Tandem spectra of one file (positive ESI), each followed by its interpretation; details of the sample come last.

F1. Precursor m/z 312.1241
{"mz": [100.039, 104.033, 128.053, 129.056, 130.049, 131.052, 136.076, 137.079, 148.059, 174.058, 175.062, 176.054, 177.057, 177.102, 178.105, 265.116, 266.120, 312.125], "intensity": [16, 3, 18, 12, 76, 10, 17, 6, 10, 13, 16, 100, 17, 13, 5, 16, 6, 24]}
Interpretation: By mass alone: 136.076 C8H10NO+, 100.039 C4H6NO2+. Retention 177 s.

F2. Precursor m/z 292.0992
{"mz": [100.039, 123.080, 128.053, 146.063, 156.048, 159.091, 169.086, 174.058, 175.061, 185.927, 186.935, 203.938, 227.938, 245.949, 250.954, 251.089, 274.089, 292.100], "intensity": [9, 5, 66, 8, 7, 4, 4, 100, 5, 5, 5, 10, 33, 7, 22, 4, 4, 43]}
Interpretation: Best ion formula, uncertain: C15H18NO3S+. Retention 179 s.
Fragment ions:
  100.039 C4H6NO2+
  123.080 C8H11O+
  128.053 C6H10NS+
  146.063 C6H12NOS+
  156.048 C7H10NOS+
  169.086 C9H13O3+
  174.058 C7H12NO2S+
  292.100 C15H18NO3S+ precursor

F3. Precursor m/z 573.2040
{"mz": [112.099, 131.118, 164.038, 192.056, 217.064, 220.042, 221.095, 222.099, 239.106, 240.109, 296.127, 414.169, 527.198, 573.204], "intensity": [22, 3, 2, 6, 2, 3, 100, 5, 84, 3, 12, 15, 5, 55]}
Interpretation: Likely formula C24H36N4O8S2 ([M+H]+, ion C24H37N4O8S2+). Likely class: Carboxylic acids and derivatives. Retention 184 s.
Fragment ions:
  527.198 C23H35N4O6S2+
  573.204 C24H37N4O8S2+ precursor
Ranked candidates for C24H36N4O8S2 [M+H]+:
  CC1(C)SC(C(NC(=O)Cc2ccccc2)C(=O)OCCN2CCN(CCS(=O)(=O)O)CC2)NC1C(=O)O (in silico) 13%
  other 87%

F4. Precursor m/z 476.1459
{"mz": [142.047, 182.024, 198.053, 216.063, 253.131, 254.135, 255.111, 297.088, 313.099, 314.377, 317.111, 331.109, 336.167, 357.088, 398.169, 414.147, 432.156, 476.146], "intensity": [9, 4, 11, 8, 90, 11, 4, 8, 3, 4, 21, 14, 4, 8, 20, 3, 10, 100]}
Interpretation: Candidate ion formulas, none certain: C20H27N3NaO7S+, score 0.10. Losses from the precursor: CO2 to 432.156. Retention 208 s.

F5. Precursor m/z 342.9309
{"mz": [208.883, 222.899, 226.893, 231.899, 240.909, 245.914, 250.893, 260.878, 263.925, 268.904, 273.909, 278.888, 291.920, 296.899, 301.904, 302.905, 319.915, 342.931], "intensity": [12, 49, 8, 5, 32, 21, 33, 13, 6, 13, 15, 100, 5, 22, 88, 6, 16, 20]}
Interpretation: Likely inorganic or metal-containing ion. Retention 657 s.

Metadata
Sample origin: Mus musculus
Mass spectrometer: Q Exactive
Method: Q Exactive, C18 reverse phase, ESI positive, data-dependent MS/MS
Extract: methanol-water (1:1), C18 fractions
Material: primary neuronal culture
Project: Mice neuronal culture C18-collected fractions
Keywords: Mice neuronal cultures
